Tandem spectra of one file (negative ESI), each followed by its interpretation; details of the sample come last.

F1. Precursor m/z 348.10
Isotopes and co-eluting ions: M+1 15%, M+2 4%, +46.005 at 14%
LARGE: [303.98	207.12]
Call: Tentative composition C16H18N3O4S-. A better scan would help confirm this. Retention 25.3 min. Energy setting: 35.

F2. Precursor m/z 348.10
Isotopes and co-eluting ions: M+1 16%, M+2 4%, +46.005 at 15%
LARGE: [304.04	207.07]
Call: Tentatively Ampicillin, CC1(C)SC2C(NC(=O)C(N)c3ccccc3)C(=O)N2C1C(=O)O or a related isomer (C16H19N3O4S, [M-H]-). A better scan would help confirm this. Confidence 0.68. Retention 25.3 min. Energy setting: 35.
Ranked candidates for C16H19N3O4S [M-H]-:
Ampicillin, CC1(C)SC2C(NC(=O)C(N)c3ccccc3)C(=O)N2C1C(=O)O, p=68%
Penicillin T, CC1(C)SC2C(NC(=O)Cc3ccc(N)cc3)C(=O)N2C1C(=O)O, p=3%
other, p=29%

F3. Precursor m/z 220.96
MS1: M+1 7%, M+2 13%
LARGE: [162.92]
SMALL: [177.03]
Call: Ion formula C8H5Cl2O3-; adduct and structure open. What was isolated is the M+2 isotope of that ion. Retention 25.3 min. Energy setting: 35.

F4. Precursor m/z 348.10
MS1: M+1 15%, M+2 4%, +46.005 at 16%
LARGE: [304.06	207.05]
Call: Tentatively Ampicillin, CC1(C)SC2C(NC(=O)C(N)c3ccccc3)C(=O)N2C1C(=O)O or a related isomer (C16H19N3O4S, [M-H]-). A better scan would help confirm this. Confidence 0.56. Retention 25.4 min. Energy setting: 35.
Ranked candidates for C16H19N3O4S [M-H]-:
Ampicillin, CC1(C)SC2C(NC(=O)C(N)c3ccccc3)C(=O)N2C1C(=O)O, p=56%
CC1(C)SC2CN(NC(=O)Cc3ccccc3)C(=O)N2C1C(=O)O, p=6%
Penicillin T, CC1(C)SC2C(NC(=O)Cc3ccc(N)cc3)C(=O)N2C1C(=O)O, p=6%
cephradine, CC1=C(C(=O)O)N2C(=O)C(NC(=O)C(N)C3=CCC=CC3)C2SC1, p=4%
other, p=28%

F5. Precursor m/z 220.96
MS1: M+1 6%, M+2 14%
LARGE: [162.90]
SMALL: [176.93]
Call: Tentative composition C8H5Cl2O3-. What was isolated is the M+2 isotope of that ion. Retention 25.4 min. Energy setting: 35.

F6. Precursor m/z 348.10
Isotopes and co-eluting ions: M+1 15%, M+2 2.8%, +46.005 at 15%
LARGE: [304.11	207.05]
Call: Tentatively Ampicillin, CC1(C)SC2C(NC(=O)C(N)c3ccccc3)C(=O)N2C1C(=O)O or a related isomer (C16H19N3O4S, [M-H]-). A better scan would help confirm this. Confidence 0.56. Retention 25.5 min. Energy setting: 35.
Ranked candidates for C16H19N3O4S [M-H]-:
Ampicillin, CC1(C)SC2C(NC(=O)C(N)c3ccccc3)C(=O)N2C1C(=O)O, p=56%
CC1(C)SC2CN(NC(=O)Cc3ccccc3)C(=O)N2C1C(=O)O, p=3%
CC1(C(=O)O)CSC2C(NC(=O)C(N)c3ccccc3)C(=O)N2C1, p=3%
other, p=38%

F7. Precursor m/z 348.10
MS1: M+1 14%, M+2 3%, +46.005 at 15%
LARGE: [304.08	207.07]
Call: Tentative composition C16H18N3O4S-. A better scan would help confirm this. Retention 25.6 min. Energy setting: 35.

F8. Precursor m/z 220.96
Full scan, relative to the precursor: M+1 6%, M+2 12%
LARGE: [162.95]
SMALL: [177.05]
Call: Ion formula C8H5Cl2O3-; adduct and structure open. What was isolated is the M+2 isotope of that ion. Retention 25.6 min. Energy setting: 35.

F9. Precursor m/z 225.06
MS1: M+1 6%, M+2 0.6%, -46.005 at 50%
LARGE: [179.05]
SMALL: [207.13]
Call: Tentative composition C7H13O8-. A better scan would help confirm this. Retention 25.7 min. Energy setting: 35.

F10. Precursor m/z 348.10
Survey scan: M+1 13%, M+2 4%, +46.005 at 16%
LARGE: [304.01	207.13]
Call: Tentative composition C16H18N3O4S-. A better scan would help confirm this. Retention 25.7 min. Energy setting: 35.

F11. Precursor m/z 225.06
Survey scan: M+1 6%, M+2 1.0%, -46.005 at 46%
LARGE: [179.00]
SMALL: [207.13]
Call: Tentative composition C7H13O8-. A better scan would help confirm this. Retention 25.7 min. Energy setting: 35.

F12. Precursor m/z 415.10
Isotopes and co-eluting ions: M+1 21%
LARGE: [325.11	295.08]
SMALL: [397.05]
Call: Tentative composition C21H19O9-. A better scan would help confirm this. Confidence 0.87. Retention 25.7 min. Energy setting: 35.

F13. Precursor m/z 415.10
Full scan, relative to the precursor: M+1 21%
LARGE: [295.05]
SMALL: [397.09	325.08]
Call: Tentative composition C21H19O9-. Confidence 0.88. Retention 25.8 min. Energy setting: 35.

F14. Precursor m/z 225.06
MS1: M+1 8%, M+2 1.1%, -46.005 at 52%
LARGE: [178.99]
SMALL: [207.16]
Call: Tentative composition C7H13O8-. A better scan would help confirm this. Retention 25.8 min. Energy setting: 35.

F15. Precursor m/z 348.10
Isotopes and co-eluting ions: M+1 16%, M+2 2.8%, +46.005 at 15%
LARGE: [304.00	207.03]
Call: Tentatively Ampicillin, CC1(C)SC2C(NC(=O)C(N)c3ccccc3)C(=O)N2C1C(=O)O or a related isomer (C16H19N3O4S, [M-H]-). A better scan would help confirm this. Confidence 0.68. Retention 25.8 min. Energy setting: 35.
Ranked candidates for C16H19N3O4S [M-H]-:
Ampicillin, CC1(C)SC2C(NC(=O)C(N)c3ccccc3)C(=O)N2C1C(=O)O, p=68%
Penicillin T, CC1(C)SC2C(NC(=O)Cc3ccc(N)cc3)C(=O)N2C1C(=O)O, p=3%
other, p=29%

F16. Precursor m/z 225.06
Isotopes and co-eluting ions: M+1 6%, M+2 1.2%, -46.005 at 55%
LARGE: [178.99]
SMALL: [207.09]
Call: Tentative composition C7H13O8-. A better scan would help confirm this. Retention 25.8 min. Energy setting: 35.

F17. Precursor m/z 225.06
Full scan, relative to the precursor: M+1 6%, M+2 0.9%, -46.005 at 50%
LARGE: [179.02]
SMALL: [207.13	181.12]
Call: Tentative composition C7H13O8-. A better scan would help confirm this. Confidence 0.83. Retention 25.9 min. Energy setting: 35.

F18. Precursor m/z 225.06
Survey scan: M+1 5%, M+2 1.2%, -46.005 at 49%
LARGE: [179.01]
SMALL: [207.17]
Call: Tentative composition C7H13O8-. A better scan would help confirm this. Retention 26.0 min. Energy setting: 35.

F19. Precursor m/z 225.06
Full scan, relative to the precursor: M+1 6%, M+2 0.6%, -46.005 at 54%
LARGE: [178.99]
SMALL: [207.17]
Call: Tentative composition C7H13O8-. A better scan would help confirm this. Retention 26.0 min. Energy setting: 35.

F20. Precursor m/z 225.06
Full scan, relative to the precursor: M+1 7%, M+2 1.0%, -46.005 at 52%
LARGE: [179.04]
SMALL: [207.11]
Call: Tentative composition C7H13O8-. A better scan would help confirm this. Retention 26.0 min. Energy setting: 35.

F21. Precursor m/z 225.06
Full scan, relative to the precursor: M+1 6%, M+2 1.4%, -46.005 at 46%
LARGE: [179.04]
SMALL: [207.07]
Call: Tentative composition C7H13O8-. A better scan would help confirm this. Retention 26.0 min. Energy setting: 35.

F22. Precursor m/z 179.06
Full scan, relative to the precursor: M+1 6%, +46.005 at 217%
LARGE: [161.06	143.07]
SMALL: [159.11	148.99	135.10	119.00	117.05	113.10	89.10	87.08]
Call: Tentative composition C6H11O6-. This ion alone may not settle the call. Retention 26.1 min. Energy setting: 35.

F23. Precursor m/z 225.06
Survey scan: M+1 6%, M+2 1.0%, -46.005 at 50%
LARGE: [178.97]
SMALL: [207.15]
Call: Tentative composition C7H13O8-. A better scan would help confirm this. Retention 26.1 min. Energy setting: 35.

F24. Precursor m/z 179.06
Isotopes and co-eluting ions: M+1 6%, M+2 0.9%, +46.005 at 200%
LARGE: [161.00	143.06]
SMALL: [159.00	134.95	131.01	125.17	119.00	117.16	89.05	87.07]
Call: Tentative composition C6H11O6-. This ion alone may not settle the call. Retention 26.1 min. Energy setting: 35.

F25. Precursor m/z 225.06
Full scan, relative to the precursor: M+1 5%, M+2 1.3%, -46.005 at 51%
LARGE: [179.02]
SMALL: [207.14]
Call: Tentative composition C7H13O8-. A better scan would help confirm this. Retention 26.2 min. Energy setting: 35.

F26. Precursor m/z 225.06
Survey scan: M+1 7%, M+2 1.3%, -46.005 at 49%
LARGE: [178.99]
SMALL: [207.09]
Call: Tentative composition C7H13O8-. A better scan would help confirm this. Retention 26.2 min. Energy setting: 35.

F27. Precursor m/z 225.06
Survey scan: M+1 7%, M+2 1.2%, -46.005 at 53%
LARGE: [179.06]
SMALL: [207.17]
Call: Tentative composition C7H13O8-. Confidence 0.89. Retention 26.3 min. Energy setting: 35.

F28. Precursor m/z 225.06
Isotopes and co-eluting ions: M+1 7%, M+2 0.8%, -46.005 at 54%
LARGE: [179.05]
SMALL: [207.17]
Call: Tentative composition C7H13O8-. A better scan would help confirm this. Retention 26.3 min. Energy setting: 35.

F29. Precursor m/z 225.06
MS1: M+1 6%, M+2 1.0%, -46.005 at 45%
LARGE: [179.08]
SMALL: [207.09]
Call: Tentative composition C7H13O8-. A better scan would help confirm this. Retention 26.3 min. Energy setting: 35.

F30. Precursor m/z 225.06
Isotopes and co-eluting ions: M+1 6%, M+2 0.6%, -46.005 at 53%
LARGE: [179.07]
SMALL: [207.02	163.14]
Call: Tentative composition C7H13O8-. A better scan would help confirm this. Retention 26.4 min. Energy setting: 35.

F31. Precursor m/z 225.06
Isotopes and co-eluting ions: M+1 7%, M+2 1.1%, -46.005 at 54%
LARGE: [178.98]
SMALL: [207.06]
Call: Tentative composition C7H13O8-. A better scan would help confirm this. Retention 26.4 min. Energy setting: 35.

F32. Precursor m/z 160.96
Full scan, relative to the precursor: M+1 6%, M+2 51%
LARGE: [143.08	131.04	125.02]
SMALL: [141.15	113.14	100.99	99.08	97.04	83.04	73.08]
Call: Ion formula C6H3Cl2O-; adduct and structure open. May be an in-source fragment. Retention 26.4 min. Energy setting: 35.

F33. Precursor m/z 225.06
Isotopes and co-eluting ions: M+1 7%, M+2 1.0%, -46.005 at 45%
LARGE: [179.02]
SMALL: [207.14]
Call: Tentative composition C7H13O8-. A better scan would help confirm this. Retention 26.4 min. Energy setting: 35.

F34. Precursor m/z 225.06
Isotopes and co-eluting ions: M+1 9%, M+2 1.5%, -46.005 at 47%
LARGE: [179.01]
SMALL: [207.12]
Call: Tentative composition C7H13O8-. Retention 26.5 min. Energy setting: 35.

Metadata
Listed for the study as a whole: Jatropha curcas, blank sample
Mass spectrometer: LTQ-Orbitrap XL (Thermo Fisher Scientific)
Sample metadata: tissue: fruit; dev stage: stage 1 (female flower-buds); isolate: KDRI2022_SE15_JC0001; organism: Jatropha curcas
Project: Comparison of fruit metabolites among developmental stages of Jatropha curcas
